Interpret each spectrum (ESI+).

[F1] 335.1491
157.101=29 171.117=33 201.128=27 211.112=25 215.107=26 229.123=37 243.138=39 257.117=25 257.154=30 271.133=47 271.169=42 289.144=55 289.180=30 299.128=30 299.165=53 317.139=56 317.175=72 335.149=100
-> Composition C18H23O6+; not identified further. Eluted at 385 s.
Annotated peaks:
  157.101: C12H13+ loss of C6H10O6
  171.117: C13H15+ loss of C5H8O6
  201.128: C14H17O+ loss of C4H6O5
  211.112: C15H15O+ loss of C3H8O5
  215.107: C14H15O2+ loss of C4H8O4
  229.123: C15H17O2+ loss of C3H6O4
  243.138: C16H19O2+ loss of C2H4O4
  257.117: C16H17O3+ loss of C2H6O3
  257.154: C17H21O2+ loss of CH2O4
  271.133: C17H19O3+ loss of CH2O2 + H2O
  289.144: C17H21O4+ loss of CH2O2
  299.128: C18H19O4+ loss of 2 H2O
  317.139: C18H21O5+ loss of H2O
  335.149: C18H23O6+ (precursor)

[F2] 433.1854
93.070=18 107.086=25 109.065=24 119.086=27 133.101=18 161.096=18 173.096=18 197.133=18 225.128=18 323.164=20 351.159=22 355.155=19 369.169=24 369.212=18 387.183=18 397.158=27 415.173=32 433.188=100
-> Ion C23H29O8+, likely [M+H]+ of C23H28O8; structure open. Eluted at 385 s.
Annotated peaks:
  93.070: C7H9+
  107.086: C8H11+
  109.065: C7H9O+
  119.086: C9H11+
  133.101: C10H13+
  161.096: C11H13O+
  173.096: C12H13O+
  197.133: C15H17+
  225.128: C16H17O+
  323.164: C21H23O3+ loss of C2H6O5
  351.159: C22H23O4+ loss of CH6O4
  355.155: C21H23O5+ loss of C2H6O3
  433.188: C23H29O8+ (precursor)

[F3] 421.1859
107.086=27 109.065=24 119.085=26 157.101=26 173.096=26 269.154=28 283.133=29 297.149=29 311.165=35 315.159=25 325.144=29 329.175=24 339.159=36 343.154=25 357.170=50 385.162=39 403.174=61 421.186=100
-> Ion C22H29O8+, likely [M+H]+ of C22H28O8; structure open. Eluted at 386 s.
Structure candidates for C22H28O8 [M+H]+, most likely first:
  CC1CC12C(=O)C1=C(C(=O)C2O)C2(C)CCCC(C)(CC(=O)O)C2C(O)C1OC=O, p=0.10
  not listed, p=0.90
Annotated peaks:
  107.086: C8H11+
  109.065: C7H9O+
  119.085: C9H11+
  157.101: C12H13+
  173.096: C12H13O+
  269.154: C18H21O2+ loss of C4H8O6
  283.133: C18H19O3+ loss of C4H10O5
  297.149: C19H21O3+ loss of C3H8O5
  311.165: C20H23O3+ loss of C2H6O5
  315.159: C19H23O4+ loss of C3H6O4
  325.144: C20H21O4+ loss of C2H8O4
  329.175: C20H25O4+ loss of C2H4O4
  339.159: C21H23O4+ loss of CH6O4
  343.154: C20H23O5+ loss of C2H6O3
  357.170: C21H25O5+ loss of CH2O2 + H2O
  421.186: C22H29O8+ (precursor)

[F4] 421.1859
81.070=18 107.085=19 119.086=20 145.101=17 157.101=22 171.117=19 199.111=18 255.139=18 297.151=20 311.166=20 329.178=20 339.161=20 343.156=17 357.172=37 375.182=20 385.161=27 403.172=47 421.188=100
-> Composition C22H29O8+; not identified further. Eluted at 392 s.

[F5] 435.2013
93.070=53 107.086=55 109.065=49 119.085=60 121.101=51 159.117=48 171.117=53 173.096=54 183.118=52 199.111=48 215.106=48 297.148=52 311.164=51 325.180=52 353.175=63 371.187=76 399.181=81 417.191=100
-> Ion C23H31O8+, likely [M+H]+ of C23H30O8; structure open. Eluted at 394 s.
Annotated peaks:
  93.070: C7H9+
  107.086: C8H11+
  109.065: C7H9O+
  119.085: C9H11+
  121.101: C9H13+
  159.117: C12H15+
  171.117: C13H15+
  173.096: C12H13O+
  183.118: C14H15+
  199.111: C14H15O+
  215.106: C14H15O2+
  297.148: C19H21O3+ loss of C4H10O5
  311.164: C20H23O3+ loss of C3H8O5
  325.180: C21H25O3+ loss of C2H6O5
  353.175: C22H25O4+ loss of CH6O4
  399.181: C23H27O6+ loss of 2 H2O
  417.191: C23H29O7+ loss of H2O

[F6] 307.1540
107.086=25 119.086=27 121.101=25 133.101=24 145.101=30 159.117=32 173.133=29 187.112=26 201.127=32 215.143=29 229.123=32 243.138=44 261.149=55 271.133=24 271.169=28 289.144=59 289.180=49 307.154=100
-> Ion C17H23O5+, likely [M+H]+ of C17H22O5; structure open. Eluted at 397 s.
Annotated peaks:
  107.086: C8H11+
  119.086: C9H11+ loss of C8H12O5
  121.101: C9H13+ loss of C8H10O5
  133.101: C10H13+ loss of C7H10O5
  145.101: C11H13+ loss of C6H10O5
  159.117: C12H15+ loss of C5H8O5
  173.133: C13H17+ loss of C4H6O5
  187.112: C13H15O+ loss of C4H8O4
  201.127: C14H17O+ loss of C3H6O4
  215.143: C15H19O+ loss of C2H4O4
  229.123: C15H17O2+ loss of C2H6O3
  243.138: C16H19O2+ loss of CH2O2 + H2O
  261.149: C16H21O3+ loss of CH2O2
  271.133: C17H19O3+ loss of 2 H2O
  289.144: C17H21O4+ loss of H2O
  307.154: C17H23O5+ (precursor)

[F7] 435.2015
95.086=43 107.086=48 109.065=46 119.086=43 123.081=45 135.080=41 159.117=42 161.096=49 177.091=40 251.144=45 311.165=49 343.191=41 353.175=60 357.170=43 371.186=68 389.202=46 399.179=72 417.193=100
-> Ion C23H31O8+, likely [M+H]+ of C23H30O8; structure open. Eluted at 402 s.
Annotated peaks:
  95.086: C7H11+
  107.086: C8H11+
  109.065: C7H9O+
  119.086: C9H11+
  123.081: C8H11O+
  135.080: C9H11O+
  159.117: C12H15+
  161.096: C11H13O+
  177.091: C11H13O2+
  251.144: C18H19O+ loss of C5H12O7
  311.165: C20H23O3+ loss of C3H8O5
  343.191: C21H27O4+ loss of C2H4O4
  353.175: C22H25O4+ loss of CH6O4
  357.170: C21H25O5+ loss of C2H6O3
  371.186: C22H27O5+ loss of CH2O2 + H2O

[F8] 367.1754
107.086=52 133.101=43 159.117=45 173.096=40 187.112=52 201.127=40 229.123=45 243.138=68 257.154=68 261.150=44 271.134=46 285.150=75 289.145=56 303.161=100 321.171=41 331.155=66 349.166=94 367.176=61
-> Ion C19H27O7+, likely [M+H]+ of C19H26O7; structure open. Eluted at 402 s.
Annotated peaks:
  107.086: C8H11+
  133.101: C10H13+
  159.117: C12H15+
  173.096: C12H13O+ loss of C7H14O6
  187.112: C13H15O+ loss of C6H12O6
  201.127: C14H17O+ loss of C5H10O6
  229.123: C15H17O2+ loss of C4H10O5
  243.138: C16H19O2+ loss of C3H8O5
  257.154: C17H21O2+ loss of C2H6O5
  331.155: C19H23O5+ loss of 2 H2O
  349.166: C19H25O6+ loss of H2O
  367.176: C19H27O7+ (precursor)

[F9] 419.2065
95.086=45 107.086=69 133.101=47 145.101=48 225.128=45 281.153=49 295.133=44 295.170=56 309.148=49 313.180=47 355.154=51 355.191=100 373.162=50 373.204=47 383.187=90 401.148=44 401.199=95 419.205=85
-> Ion C23H31O7+, likely [M+H]+ of C23H30O7; structure open. Eluted at 407 s.
Annotated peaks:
  95.086: C7H11+
  107.086: C8H11+
  133.101: C10H13+
  145.101: C11H13+
  225.128: C16H17O+ loss of C7H14O6
  281.153: C19H21O2+ loss of C4H10O5
  295.170: C20H23O2+ loss of C3H8O5
  309.148: C20H21O3+ loss of C3H10O4
  313.180: C20H25O3+ loss of C3H6O4
  355.154: C21H23O5+ loss of C2H8O2
  355.191: C22H27O4+ loss of CH2O2 + H2O
  383.187: C23H27O5+ loss of 2 H2O
  419.205: C23H31O7+ (precursor)

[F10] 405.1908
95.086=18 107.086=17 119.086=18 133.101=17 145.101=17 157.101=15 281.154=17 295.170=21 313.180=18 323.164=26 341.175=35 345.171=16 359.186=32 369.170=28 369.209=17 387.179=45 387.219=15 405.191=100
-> Ion C22H29O7+, likely [M+H]+ of C22H28O7; structure open. Eluted at 411 s.
Annotated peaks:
  95.086: C7H11+
  107.086: C8H11+
  119.086: C9H11+
  133.101: C10H13+
  145.101: C11H13+
  157.101: C12H13+
  281.154: C19H21O2+ loss of C3H8O5
  295.170: C20H23O2+ loss of C2H6O5
  313.180: C20H25O3+ loss of C2H4O4
  323.164: C21H23O3+ loss of CH6O4
  341.175: C21H25O4+ loss of CH2O2 + H2O
  345.171: C20H25O5+ loss of C2H4O2
  359.186: C21H27O5+ loss of CH2O2
  369.170: C22H25O5+ loss of 2 H2O
  405.191: C22H29O7+ (precursor)

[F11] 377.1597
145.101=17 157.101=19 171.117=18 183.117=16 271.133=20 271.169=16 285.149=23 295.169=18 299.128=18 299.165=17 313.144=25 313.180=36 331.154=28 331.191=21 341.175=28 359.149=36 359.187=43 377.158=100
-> Composition C20H25O7+; not identified further. Eluted at 411 s.
Annotated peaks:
  145.101: C11H13+
  157.101: C12H13+
  171.117: C13H15+
  183.117: C14H15+ loss of C6H10O7
  271.133: C17H19O3+ loss of C3H6O4
  271.169: C18H23O2+ loss of C2H2O5
  285.149: C18H21O3+ loss of C2H4O4
  299.128: C18H19O4+ loss of C2H6O3
  299.165: C19H23O3+ loss of CH2O4
  313.144: C19H21O4+ loss of CH2O2 + H2O
  331.154: C19H23O5+ loss of CH2O2
  359.149: C20H23O6+ loss of H2O
  377.158: C20H25O7+ (precursor)

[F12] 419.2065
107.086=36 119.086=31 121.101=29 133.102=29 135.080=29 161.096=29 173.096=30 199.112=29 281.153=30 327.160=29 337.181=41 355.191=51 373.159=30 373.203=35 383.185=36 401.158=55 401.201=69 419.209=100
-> Ion formula probably C23H31O7+. Eluted at 414 s.
Annotated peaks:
  107.086: C8H11+
  119.086: C9H11+
  121.101: C9H13+
  133.102: C10H13+
  135.080: C9H11O+
  161.096: C11H13O+
  173.096: C12H13O+
  199.112: C14H15O+
  281.153: C19H21O2+ loss of C4H10O5
  327.160: C20H23O4+ loss of C3H8O3
  337.181: C22H25O3+ loss of CH6O4
  355.191: C22H27O4+ loss of CH2O2 + H2O
  383.185: C23H27O5+ loss of 2 H2O
  419.209: C23H31O7+ (precursor)

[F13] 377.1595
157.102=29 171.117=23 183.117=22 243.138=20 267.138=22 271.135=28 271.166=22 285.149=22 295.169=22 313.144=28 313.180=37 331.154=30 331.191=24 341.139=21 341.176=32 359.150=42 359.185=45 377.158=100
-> Composition C20H25O7+; not identified further. Eluted at 417 s.
Annotated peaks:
  157.102: C12H13+
  171.117: C13H15+
  183.117: C14H15+ loss of C6H10O7
  243.138: C16H19O2+ loss of C4H6O5
  267.138: C18H19O2+ loss of C2H6O5
  285.149: C18H21O3+ loss of C2H4O4
  313.144: C19H21O4+ loss of CH2O2 + H2O
  331.154: C19H23O5+ loss of CH2O2
  341.139: C20H21O5+ loss of 2 H2O
  359.150: C20H23O6+ loss of H2O
  377.158: C20H25O7+ (precursor)

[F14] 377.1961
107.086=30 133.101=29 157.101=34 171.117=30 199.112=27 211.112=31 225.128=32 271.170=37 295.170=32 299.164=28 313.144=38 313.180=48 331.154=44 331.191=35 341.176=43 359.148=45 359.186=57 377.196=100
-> Ion C21H29O6+, likely [M+H]+ of C21H28O6; structure open. Eluted at 420 s.
Annotated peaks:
  107.086: C8H11+
  133.101: C10H13+
  157.101: C12H13+
  171.117: C13H15+
  199.112: C14H15O+ loss of C7H14O5
  211.112: C15H15O+ loss of C6H14O5
  225.128: C16H17O+ loss of C5H12O5
  271.170: C18H23O2+ loss of C3H6O4
  295.170: C20H23O2+ loss of CH6O4
  299.164: C19H23O3+ loss of C2H6O3
  313.144: C19H21O4+ loss of C2H8O2
  313.180: C20H25O3+ loss of CH2O2 + H2O
  331.154: C19H23O5+ loss of C2H6O
  331.191: C20H27O4+ loss of CH2O2
  341.176: C21H25O4+ loss of 2 H2O
  359.186: C21H27O5+ loss of H2O
  377.196: C21H29O6+ (precursor)

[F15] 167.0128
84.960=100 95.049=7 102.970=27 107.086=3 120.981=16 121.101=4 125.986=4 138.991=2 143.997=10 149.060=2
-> Reads as inorganic or metal-containing ion. Eluted at 420 s.

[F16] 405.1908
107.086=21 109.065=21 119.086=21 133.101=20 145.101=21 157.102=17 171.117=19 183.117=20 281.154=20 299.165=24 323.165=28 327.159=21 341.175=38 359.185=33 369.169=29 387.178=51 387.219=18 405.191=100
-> Ion C22H29O7+, likely [M+H]+ of C22H28O7; structure open. Eluted at 423 s.
Annotated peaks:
  107.086: C8H11+
  109.065: C7H9O+
  119.086: C9H11+
  133.101: C10H13+
  145.101: C11H13+
  157.102: C12H13+
  171.117: C13H15+
  183.117: C14H15+
  281.154: C19H21O2+ loss of C3H8O5
  299.165: C19H23O3+ loss of C3H6O4
  323.165: C21H23O3+ loss of CH6O4
  327.159: C20H23O4+ loss of C2H6O3
  341.175: C21H25O4+ loss of CH2O2 + H2O
  359.185: C21H27O5+ loss of CH2O2
  369.169: C22H25O5+ loss of 2 H2O
  405.191: C22H29O7+ (precursor)

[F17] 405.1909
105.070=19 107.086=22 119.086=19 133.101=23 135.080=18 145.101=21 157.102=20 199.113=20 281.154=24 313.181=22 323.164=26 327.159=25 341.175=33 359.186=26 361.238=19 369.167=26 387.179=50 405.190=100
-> Ion C22H29O7+, likely [M+H]+ of C22H28O7; structure open. Eluted at 431 s.
Annotated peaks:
  105.070: C8H9+
  107.086: C8H11+
  119.086: C9H11+
  133.101: C10H13+
  135.080: C9H11O+
  145.101: C11H13+
  157.102: C12H13+
  199.113: C14H15O+
  281.154: C19H21O2+ loss of C3H8O5
  313.181: C20H25O3+ loss of C2H4O4
  323.164: C21H23O3+ loss of CH6O4
  327.159: C20H23O4+ loss of C2H6O3
  341.175: C21H25O4+ loss of CH2O2 + H2O
  359.186: C21H27O5+ loss of CH2O2
  405.190: C22H29O7+ (precursor)

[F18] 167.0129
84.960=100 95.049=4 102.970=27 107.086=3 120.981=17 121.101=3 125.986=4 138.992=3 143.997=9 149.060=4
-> Reads as inorganic or metal-containing ion. Eluted at 432 s.

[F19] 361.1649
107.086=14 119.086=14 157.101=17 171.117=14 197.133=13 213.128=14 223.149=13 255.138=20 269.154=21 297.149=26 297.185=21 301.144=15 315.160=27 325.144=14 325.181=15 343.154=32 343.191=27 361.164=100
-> Ion C20H25O6+, likely [M+H]+ of C20H24O6; structure open. Eluted at 432 s.
Annotated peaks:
  107.086: C8H11+
  119.086: C9H11+
  157.101: C12H13+
  171.117: C13H15+ loss of C7H10O6
  197.133: C15H17+ loss of C5H8O6
  213.128: C15H17O+ loss of C5H8O5
  223.149: C17H19+ loss of C3H6O6
  255.138: C17H19O2+ loss of C3H6O4
  269.154: C18H21O2+ loss of C2H4O4
  297.149: C19H21O3+ loss of CH2O2 + H2O
  301.144: C18H21O4+ loss of C2H4O2
  315.160: C19H23O4+ loss of CH2O2
  325.144: C20H21O4+ loss of 2 H2O
  343.154: C20H23O5+ loss of H2O
  361.164: C20H25O6+ (precursor)

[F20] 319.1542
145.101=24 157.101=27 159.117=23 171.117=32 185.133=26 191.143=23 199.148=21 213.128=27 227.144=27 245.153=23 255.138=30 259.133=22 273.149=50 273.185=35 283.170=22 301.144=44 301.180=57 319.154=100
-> Composition C18H23O5+; not identified further. Eluted at 436 s.
Annotated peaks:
  145.101: C11H13+ loss of C7H10O5
  157.101: C12H13+ loss of C6H10O5
  159.117: C12H15+ loss of C6H8O5
  171.117: C13H15+ loss of C5H8O5
  185.133: C14H17+ loss of C4H6O5
  191.143: C13H19O+ loss of C5H4O4
  199.148: C15H19+ loss of C3H4O5
  213.128: C15H17O+ loss of C3H6O4
  227.144: C16H19O+ loss of C2H4O4
  245.153: C16H21O2+ loss of C2H2O3
  255.138: C17H19O2+ loss of CH2O2 + H2O
  259.133: C16H19O3+ loss of C2H4O2
  273.149: C17H21O3+ loss of CH2O2
  301.144: C18H21O4+ loss of H2O
  319.154: C18H23O5+ (precursor)

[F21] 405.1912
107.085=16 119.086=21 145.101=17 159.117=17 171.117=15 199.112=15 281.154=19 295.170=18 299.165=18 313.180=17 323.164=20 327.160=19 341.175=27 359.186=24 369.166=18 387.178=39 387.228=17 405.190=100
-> Ion C22H29O7+, likely [M+H]+ of C22H28O7; structure open. Eluted at 437 s.
Annotated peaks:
  107.085: C8H11+
  119.086: C9H11+
  145.101: C11H13+
  159.117: C12H15+
  171.117: C13H15+
  199.112: C14H15O+
  281.154: C19H21O2+ loss of C3H8O5
  295.170: C20H23O2+ loss of C2H6O5
  299.165: C19H23O3+ loss of C3H6O4
  313.180: C20H25O3+ loss of C2H4O4
  323.164: C21H23O3+ loss of CH6O4
  327.160: C20H23O4+ loss of C2H6O3
  341.175: C21H25O4+ loss of CH2O2 + H2O
  359.186: C21H27O5+ loss of CH2O2
  405.190: C22H29O7+ (precursor)

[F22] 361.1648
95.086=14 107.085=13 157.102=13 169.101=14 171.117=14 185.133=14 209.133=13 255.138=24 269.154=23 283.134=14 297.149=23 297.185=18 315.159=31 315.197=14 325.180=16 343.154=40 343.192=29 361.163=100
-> Ion C20H25O6+, likely [M+H]+ of C20H24O6; structure open. Eluted at 438 s.
Annotated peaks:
  95.086: C7H11+
  107.085: C8H11+
  157.102: C12H13+
  169.101: C13H13+ loss of C7H12O6
  171.117: C13H15+ loss of C7H10O6
  185.133: C14H17+ loss of C6H8O6
  209.133: C16H17+ loss of C4H8O6
  255.138: C17H19O2+ loss of C3H6O4
  269.154: C18H21O2+ loss of C2H4O4
  283.134: C18H19O3+ loss of C2H6O3
  297.149: C19H21O3+ loss of CH2O2 + H2O
  315.159: C19H23O4+ loss of CH2O2
  343.154: C20H23O5+ loss of H2O
  361.163: C20H25O6+ (precursor)

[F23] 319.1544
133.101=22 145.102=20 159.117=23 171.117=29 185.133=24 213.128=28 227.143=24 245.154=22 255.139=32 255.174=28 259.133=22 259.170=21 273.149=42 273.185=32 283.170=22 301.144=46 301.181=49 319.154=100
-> Composition C18H23O5+; not identified further. Eluted at 442 s.
Annotated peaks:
  133.101: C10H13+ loss of C8H10O5
  145.102: C11H13+ loss of C7H10O5
  159.117: C12H15+ loss of C6H8O5
  171.117: C13H15+ loss of C5H8O5
  185.133: C14H17+ loss of C4H6O5
  213.128: C15H17O+ loss of C3H6O4
  227.143: C16H19O+ loss of C2H4O4
  245.154: C16H21O2+ loss of C2H2O3
  255.139: C17H19O2+ loss of CH2O2 + H2O
  259.133: C16H19O3+ loss of C2H4O2
  273.149: C17H21O3+ loss of CH2O2
  301.144: C18H21O4+ loss of H2O
  319.154: C18H23O5+ (precursor)

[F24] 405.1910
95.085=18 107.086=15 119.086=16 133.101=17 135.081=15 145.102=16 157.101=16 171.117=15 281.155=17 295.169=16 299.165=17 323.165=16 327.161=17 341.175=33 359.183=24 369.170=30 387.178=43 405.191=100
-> Ion C22H29O7+, likely [M+H]+ of C22H28O7; structure open. Eluted at 443 s.
Annotated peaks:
  95.085: C7H11+
  107.086: C8H11+
  119.086: C9H11+
  133.101: C10H13+
  135.081: C9H11O+
  145.102: C11H13+
  157.101: C12H13+
  171.117: C13H15+
  281.155: C19H21O2+ loss of C3H8O5
  295.169: C20H23O2+ loss of C2H6O5
  299.165: C19H23O3+ loss of C3H6O4
  323.165: C21H23O3+ loss of CH6O4
  341.175: C21H25O4+ loss of CH2O2 + H2O
  369.170: C22H25O5+ loss of 2 H2O
  405.191: C22H29O7+ (precursor)

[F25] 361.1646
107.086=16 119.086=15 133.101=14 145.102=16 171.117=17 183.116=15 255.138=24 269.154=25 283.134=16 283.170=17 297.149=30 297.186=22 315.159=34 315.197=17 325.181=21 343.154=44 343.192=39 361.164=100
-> Ion C20H25O6+, likely [M+H]+ of C20H24O6; structure open. Eluted at 444 s.
Annotated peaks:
  107.086: C8H11+
  119.086: C9H11+
  133.101: C10H13+
  145.102: C11H13+
  171.117: C13H15+ loss of C7H10O6
  183.116: C14H15+ loss of C6H10O6
  255.138: C17H19O2+ loss of C3H6O4
  269.154: C18H21O2+ loss of C2H4O4
  283.134: C18H19O3+ loss of C2H6O3
  283.170: C19H23O2+ loss of CH2O4
  297.149: C19H21O3+ loss of CH2O2 + H2O
  315.159: C19H23O4+ loss of CH2O2
  343.154: C20H23O5+ loss of H2O
  361.164: C20H25O6+ (precursor)

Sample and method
Source given for the study: environmental samples
Mass spectrometer: Q Exactive
Run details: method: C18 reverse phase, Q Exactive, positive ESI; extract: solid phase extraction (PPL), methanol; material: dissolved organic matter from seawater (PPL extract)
Project: Lab ETNP 2017 and 2018
Tags: DOM, marine metabolomes
Accession: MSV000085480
